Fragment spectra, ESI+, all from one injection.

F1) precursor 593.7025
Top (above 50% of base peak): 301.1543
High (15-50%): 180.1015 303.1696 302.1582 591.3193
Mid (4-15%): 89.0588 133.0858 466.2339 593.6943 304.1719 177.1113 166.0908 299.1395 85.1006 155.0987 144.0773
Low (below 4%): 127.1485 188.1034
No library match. Formula: undetermined. By mass alone: 133.0858 C6H13O3+, 89.0588 C4H9O2+. Retention time: 6.3 min.

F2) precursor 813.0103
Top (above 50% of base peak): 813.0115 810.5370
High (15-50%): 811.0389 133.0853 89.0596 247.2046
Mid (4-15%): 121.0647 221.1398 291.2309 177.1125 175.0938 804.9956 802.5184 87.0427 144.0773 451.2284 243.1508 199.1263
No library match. Formula: undetermined. By mass alone: 121.0647 C8H9O+, 89.0596 C4H9O2+. Retention time: 6.3 min.

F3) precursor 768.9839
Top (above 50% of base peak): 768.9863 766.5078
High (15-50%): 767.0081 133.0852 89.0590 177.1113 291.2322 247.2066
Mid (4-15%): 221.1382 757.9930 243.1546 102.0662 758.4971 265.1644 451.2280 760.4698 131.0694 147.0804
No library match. Formula: undetermined. By mass alone: 89.0590 C4H9O2+. Retention time: 6.3 min.

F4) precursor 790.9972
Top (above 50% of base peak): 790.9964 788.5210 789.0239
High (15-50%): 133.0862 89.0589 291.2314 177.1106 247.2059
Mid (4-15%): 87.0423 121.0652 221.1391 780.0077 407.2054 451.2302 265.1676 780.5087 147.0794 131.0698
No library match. Formula: undetermined. By mass alone: 133.0862 C6H13O3+, 121.0652 C8H9O+, 89.0589 C4H9O2+. Retention time: 6.3 min.

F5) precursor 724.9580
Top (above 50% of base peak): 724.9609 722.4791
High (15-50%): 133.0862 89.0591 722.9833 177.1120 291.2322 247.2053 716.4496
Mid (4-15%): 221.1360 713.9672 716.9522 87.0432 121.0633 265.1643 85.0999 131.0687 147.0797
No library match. Formula: undetermined. By mass alone: 133.0862 C6H13O3+, 89.0591 C4H9O2+, 87.0432 C4H7O2+. Retention time: 6.3 min.

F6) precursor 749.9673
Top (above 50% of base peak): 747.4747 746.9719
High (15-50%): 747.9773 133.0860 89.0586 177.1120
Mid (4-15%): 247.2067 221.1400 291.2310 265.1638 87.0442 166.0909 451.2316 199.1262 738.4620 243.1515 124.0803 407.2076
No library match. Formula: undetermined. By mass alone: 133.0860 C6H13O3+, 87.0442 C4H7O2+. Retention time: 6.3 min.

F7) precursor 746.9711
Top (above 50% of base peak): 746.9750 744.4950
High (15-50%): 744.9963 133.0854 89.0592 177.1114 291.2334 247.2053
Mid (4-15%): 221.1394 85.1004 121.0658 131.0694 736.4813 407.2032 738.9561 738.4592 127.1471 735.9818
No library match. Formula: undetermined. By mass alone: 127.1471 C9H19+, 89.0592 C4H9O2+, 85.1004 C6H13+. Retention time: 6.3 min.

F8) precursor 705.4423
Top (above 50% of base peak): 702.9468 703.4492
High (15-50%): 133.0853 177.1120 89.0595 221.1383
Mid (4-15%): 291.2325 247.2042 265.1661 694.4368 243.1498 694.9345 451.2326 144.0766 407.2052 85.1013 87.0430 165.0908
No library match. Formula: undetermined. By mass alone: 89.0595 C4H9O2+, 85.1013 C6H13+. Retention time: 6.3 min.

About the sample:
Species: Homo sapiens
Acquired on: maXis impact HD
Method: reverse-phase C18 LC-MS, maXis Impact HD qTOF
Material: stool (fecal swab)
Extract: 90% ethanol-water
Project: American Gut Phase 1 - Metabolomics
